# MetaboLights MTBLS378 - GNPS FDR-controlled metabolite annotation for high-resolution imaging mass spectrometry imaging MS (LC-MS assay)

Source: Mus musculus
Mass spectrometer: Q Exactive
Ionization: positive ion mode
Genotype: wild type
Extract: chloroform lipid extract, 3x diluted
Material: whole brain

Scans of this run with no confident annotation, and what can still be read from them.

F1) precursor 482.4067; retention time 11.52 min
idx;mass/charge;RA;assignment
1;89.0604;209;
2;133.0863;298;
3;177.1125;162;
4;197.8817;29;
5;221.1383;32;
6;223.0639;36;
7;225.0618;44;
8;283.1754;1000;C12H27O7+
9;301.0589;32;
10;341.2964;71;
11;357.0689;36;
12;465.3785;64;C25H53O7+ loss of NH3
Likely formula C25H52O7 ([M+NH4]+, ion C25H56NO7+).
Chance of each structure for C25H52O7 [M+NH4]+: CCCCCCCCCCCCCOCCOCCOCCOCCOCCOCCO (0.28); CCCCCCCCCCCC(C)OCCOCCOCCOCCOCCOCCO (in silico) (0.06); not listed (0.66)

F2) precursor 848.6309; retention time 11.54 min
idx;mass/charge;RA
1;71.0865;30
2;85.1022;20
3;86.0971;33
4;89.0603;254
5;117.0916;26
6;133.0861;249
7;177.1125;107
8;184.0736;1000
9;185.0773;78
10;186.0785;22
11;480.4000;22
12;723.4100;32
Fragments with one fitting formula: 133.0861 C6H13O3+, 89.0603 C4H9O2+. Possible markers: 133.0861 (polyethylene glycol unit), 89.0603 (polyethylene glycol unit). No formula scored well. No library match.

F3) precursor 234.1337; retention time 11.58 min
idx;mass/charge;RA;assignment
1;71.1278;235;
2;96.7193;39;
3;155.0711;21;
4;173.0815;103;C8H13O4+ loss of C2H7NO
5;217.1072;1000;C10H17O5+ loss of NH3
Lactone G (AA-DEG), O=C1CCCCC(=O)OCCOCCO1 or a close isomer (C10H16O5, [M+NH4]+).
Chance of each structure for C10H16O5 [M+NH4]+: Lactone G (AA-DEG), O=C1CCCCC(=O)OCCOCCO1 (0.46); not listed (0.54)

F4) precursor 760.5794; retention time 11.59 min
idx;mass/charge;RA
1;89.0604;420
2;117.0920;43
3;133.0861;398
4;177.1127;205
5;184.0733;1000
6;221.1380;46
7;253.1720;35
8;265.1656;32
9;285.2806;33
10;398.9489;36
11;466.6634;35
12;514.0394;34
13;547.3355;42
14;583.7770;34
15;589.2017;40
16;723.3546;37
Fragments with one fitting formula: 133.0861 C6H13O3+, 89.0604 C4H9O2+. Possible markers: 133.0861 (polyethylene glycol unit), 89.0604 (polyethylene glycol unit). No formula scored well. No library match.

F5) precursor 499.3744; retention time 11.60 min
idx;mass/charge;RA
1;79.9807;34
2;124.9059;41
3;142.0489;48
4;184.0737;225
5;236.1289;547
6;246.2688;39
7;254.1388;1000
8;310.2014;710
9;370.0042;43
Tentative formulas, best first: C27H51N2O6+ (75% of fragment height). Under C27H51N2O6+: main product ions: 310.2014 C17H28NO4+, 254.1388 C13H20NO4+, 236.1289 C13H18NO3+. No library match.

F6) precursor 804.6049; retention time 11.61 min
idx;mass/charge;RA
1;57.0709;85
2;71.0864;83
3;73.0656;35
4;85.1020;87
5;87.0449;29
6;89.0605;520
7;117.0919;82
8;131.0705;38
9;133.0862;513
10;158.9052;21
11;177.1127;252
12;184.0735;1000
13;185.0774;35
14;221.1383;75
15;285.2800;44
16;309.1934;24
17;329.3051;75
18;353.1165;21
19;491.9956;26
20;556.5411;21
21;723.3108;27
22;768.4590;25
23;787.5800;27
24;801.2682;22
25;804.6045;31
Fragments with one fitting formula: 133.0862 C6H13O3+, 89.0605 C4H9O2+, 85.1020 C6H13+. Possible markers: 133.0862 (polyethylene glycol unit), 89.0605 (polyethylene glycol unit). No formula scored well. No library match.

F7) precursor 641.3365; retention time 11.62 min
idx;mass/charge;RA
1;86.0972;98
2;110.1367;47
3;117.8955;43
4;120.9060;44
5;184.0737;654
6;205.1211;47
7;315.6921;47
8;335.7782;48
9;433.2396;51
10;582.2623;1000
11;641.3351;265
Losses from the precursor: C3H9N to 582.2623. Fragments with one fitting formula: 86.0972 C5H12N+. No formula scored well. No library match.

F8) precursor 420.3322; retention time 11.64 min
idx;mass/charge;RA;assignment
1;57.0709;72;C4H9+
2;71.0397;52;
3;71.9059;406;
4;71.9097;111;
5;82.0853;51;
6;171.1382;1000;C10H19O2+
7;186.2367;71;
8;235.9979;72;
9;243.9482;65;
10;277.2213;62;
11;321.9684;68;
Tentatively Triethylene glycol bis(2-ethylhexanoate), CCCCC(CC)C(=O)OCCOCCOCCOC(=O)C(CC)CCCC or a related isomer (C22H42O6, [M+NH4]+).
Chance of each structure for C22H42O6 [M+NH4]+: Triethylene glycol bis(2-ethylhexanoate), CCCCC(CC)C(=O)OCCOCCOCCOC(=O)C(CC)CCCC (0.17); 2-[2-[2-(2-ethylhexanoyloxy)ethoxy]ethoxy]ethyl octanoate, CCCCCCCC(=O)OCCOCCOCCOC(=O)C(CC)CCCC (0.04); not listed (0.79)

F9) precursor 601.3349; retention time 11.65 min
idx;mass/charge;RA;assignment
1;71.0940;279;
2;114.8661;21;
3;133.0867;29;
4;147.9626;24;
5;148.0882;22;
6;155.0108;151;C3H8O5P+
7;184.0732;195;
8;341.3055;1000;C21H41O3+
9;342.8951;23;
10;395.1606;23;
11;421.2747;40;
12;455.6544;24;
13;522.4728;28;
14;552.6880;28;
Tentatively the lipid LPI 18:0 (C27H53O12P, [M+H]+).

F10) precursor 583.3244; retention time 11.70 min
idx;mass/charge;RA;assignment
1;71.0864;26;
2;95.0865;29;
3;97.1018;33;
4;109.1019;33;
5;111.9537;22;
6;155.0106;886;C3H8O5P+
7;184.0740;125;
8;267.2679;171;C18H35O+
9;317.0626;144;C9H18O10P+
10;341.3055;1000;C21H41O3+
11;421.2715;170;C21H42O6P+
12;429.3201;89;C24H45O6+
13;565.3112;49;
Likely the lipid LPI 18:0 (C27H53O12P, [M+H-H2O]+).

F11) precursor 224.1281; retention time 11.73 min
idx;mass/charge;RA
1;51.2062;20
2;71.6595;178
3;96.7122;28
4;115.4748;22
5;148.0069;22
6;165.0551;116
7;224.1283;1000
Ion formula C12H18NO3+; adduct and structure open. This scan alone may not settle the call.

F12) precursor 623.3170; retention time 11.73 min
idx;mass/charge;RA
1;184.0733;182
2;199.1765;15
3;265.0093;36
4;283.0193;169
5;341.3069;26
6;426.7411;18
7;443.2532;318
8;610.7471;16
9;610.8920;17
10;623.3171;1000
Losses from the precursor: C6H12O6 to 443.2532. Tentative formulas, best first: C31H47N2O11+ (77% of fragment height). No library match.

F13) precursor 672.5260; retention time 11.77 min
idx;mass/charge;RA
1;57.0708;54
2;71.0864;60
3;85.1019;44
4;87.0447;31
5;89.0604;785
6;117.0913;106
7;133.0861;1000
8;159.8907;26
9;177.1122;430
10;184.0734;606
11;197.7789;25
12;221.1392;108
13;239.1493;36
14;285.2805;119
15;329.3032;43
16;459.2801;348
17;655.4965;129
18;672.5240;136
Fragments with one fitting formula: 133.0861 C6H13O3+, 117.0913 C6H13O2+, 89.0604 C4H9O2+. Possible markers: 133.0861 (polyethylene glycol unit), 89.0604 (polyethylene glycol unit). No formula scored well. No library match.

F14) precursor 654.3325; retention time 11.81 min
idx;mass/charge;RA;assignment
1;184.0735;178;
2;581.2430;362;C29H43O8P2+ loss of C4H11N
3;637.3059;1000;C33H51O8P2+ loss of NH3
Likely formula C33H50O8P2 ([M+NH4]+, ion C33H54NO8P2+). This scan alone may not settle the call.
Chance of each structure for C33H50O8P2 [M+NH4]+: CC(C)(C)c1ccc(OP2(=O)OCC3(CO2)COP(=O)(Oc2ccc(C(C)(C)C)cc2C(C)(C)C)OC3)c(C(C)(C)C)c1 (0.32); CC(C)(C)c1cccc(C(C)(C)C)c1OP1(=O)OCC2(CO1)COP(=O)(Oc1c(C(C)(C)C)cccc1C(C)(C)C)OC2 (in silico) (0.04); not listed (0.64)

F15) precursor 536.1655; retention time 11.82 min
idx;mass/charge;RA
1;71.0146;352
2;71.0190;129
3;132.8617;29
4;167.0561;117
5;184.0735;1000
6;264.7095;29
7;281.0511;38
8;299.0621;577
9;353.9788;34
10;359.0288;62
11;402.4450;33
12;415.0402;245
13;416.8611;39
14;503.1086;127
Reads as siloxane background ion.
